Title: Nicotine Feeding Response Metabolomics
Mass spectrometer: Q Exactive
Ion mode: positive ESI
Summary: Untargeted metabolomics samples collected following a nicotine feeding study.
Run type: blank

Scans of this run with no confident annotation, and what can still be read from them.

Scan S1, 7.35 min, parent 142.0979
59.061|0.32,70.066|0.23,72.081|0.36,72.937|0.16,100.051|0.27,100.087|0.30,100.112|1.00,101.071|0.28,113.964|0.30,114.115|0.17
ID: Composition C6H12N3O+; not identified further. This scan alone may not settle the call.

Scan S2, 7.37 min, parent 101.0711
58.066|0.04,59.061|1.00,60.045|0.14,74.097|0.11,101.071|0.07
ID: Likely formula C4H8N2O ([M+H]+, ion C4H9N2O+). Confidence 0.78.
Structure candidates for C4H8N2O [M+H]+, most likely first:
N-(1-aminoethenyl)acetamide, C=C(N)NC(C)=O: 19%
N-(methyliminomethyl)acetamide, CN=CNC(C)=O: 7%
other: 74%

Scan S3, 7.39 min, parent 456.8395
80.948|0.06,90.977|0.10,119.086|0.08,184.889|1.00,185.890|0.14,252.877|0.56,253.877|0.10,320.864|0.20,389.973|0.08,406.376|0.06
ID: Reads as inorganic or metal-containing ion. Confidence 0.80.

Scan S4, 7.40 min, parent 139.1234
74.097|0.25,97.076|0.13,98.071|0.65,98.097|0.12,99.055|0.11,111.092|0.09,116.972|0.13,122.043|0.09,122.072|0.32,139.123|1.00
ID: Tentative composition C8H15N2+. This spectrum alone may not be enough to confirm it.

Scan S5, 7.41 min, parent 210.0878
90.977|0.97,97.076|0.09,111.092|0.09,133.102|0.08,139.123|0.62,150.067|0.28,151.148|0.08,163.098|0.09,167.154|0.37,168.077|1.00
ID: Composition C9H12N3O3+; not identified further. This scan alone may not settle the call. Some main peaks are unassigned, so the spectrum may be mixed.

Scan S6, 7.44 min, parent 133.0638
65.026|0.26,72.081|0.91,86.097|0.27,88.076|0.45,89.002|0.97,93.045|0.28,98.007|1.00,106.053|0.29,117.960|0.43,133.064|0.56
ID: Losses from the precursor: HCN to 106.053. Low-mass fragments fit 93.045 C5H5N2+, 86.097 C5H12N+, 72.081 C4H10N+. Commonly read as 86.097 (leucine or isoleucine immonium), though other structures fit.

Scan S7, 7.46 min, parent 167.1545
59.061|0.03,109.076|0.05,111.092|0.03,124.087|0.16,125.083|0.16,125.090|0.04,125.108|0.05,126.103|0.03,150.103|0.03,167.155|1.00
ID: Tentative composition C10H19N2+. This spectrum alone may not be enough to confirm it.

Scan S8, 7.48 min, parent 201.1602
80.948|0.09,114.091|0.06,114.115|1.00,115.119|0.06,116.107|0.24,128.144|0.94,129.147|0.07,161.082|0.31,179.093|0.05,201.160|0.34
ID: Low-mass fragments fit 128.144 C8H18N+, 116.107 C6H14NO+, 114.091 C6H12NO+.
